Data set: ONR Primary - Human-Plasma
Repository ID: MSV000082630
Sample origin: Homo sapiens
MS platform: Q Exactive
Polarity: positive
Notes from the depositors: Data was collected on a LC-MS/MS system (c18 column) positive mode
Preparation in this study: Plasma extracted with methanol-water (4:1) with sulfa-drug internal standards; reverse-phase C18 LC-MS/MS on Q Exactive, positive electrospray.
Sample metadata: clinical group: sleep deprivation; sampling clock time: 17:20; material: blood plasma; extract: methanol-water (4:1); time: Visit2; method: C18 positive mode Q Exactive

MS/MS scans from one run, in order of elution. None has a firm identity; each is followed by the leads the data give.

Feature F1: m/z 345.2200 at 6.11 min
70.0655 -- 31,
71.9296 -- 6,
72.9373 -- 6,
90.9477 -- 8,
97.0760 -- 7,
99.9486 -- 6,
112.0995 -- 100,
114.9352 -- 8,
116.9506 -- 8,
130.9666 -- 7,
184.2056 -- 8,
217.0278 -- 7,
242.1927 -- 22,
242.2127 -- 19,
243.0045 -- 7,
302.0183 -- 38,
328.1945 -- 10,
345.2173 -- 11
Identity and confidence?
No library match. No formula scored well. Fragments with one fitting formula: 97.0760 C5H9N2+, 70.0655 C4H8N+.

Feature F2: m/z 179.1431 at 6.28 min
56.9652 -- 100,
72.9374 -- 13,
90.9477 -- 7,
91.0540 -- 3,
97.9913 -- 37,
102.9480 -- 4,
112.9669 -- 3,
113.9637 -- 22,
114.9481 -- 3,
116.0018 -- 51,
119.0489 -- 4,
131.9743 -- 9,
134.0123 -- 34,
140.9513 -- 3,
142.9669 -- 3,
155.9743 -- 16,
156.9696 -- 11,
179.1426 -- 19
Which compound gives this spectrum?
Tentative composition C12H19O+. May be an in-source fragment. Much of the strong signal is not assigned to this ion.

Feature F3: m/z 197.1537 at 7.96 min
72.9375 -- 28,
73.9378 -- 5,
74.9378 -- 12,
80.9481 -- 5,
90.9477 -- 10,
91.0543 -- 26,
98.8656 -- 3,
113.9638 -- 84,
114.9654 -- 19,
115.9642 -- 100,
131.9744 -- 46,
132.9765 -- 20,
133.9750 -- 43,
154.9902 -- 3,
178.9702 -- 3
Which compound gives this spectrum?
Likely inorganic or metal-containing ion. Estimated probability 0.80.

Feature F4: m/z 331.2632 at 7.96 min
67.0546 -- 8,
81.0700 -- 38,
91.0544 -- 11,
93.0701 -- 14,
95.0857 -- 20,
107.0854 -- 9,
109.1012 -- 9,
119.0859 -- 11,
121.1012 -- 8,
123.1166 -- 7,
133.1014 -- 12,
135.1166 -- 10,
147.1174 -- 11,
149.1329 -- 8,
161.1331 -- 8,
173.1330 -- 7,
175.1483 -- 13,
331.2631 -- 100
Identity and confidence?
Tentatively the lipid FA 22:4;O (C22H36O3, [M+H-H2O]+). Estimated probability 0.81.
Peak formulas, by exact mass: 67.0546: C5H7+; 81.0700: C6H9+; 91.0544: C7H7+; 93.0701: C7H9+; 95.0857: C7H11+; 107.0854: C8H11+; 109.1012: C8H13+; 119.0859: C9H11+; 121.1012: C9H13+; 123.1166: C9H15+; 133.1014: C10H13+; 135.1166: C10H15+; 147.1174: C11H15+; 149.1329: C11H17+; 161.1331: C12H17+; 173.1330: C13H17+; 175.1483: C13H19+; 331.2631: C22H35O2+ precursor

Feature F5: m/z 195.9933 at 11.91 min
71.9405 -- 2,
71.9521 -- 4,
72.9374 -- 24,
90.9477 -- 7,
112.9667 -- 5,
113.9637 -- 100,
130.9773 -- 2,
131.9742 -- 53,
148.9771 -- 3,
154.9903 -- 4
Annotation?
Likely inorganic or metal-containing ion. Estimated probability 0.80.

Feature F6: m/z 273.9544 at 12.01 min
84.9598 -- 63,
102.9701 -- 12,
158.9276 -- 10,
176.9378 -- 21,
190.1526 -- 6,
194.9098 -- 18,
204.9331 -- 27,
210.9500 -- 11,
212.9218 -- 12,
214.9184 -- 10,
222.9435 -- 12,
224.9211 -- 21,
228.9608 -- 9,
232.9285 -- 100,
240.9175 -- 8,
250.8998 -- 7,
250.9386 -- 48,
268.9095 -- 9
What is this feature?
Likely inorganic or metal-containing ion. Estimated probability 0.80.
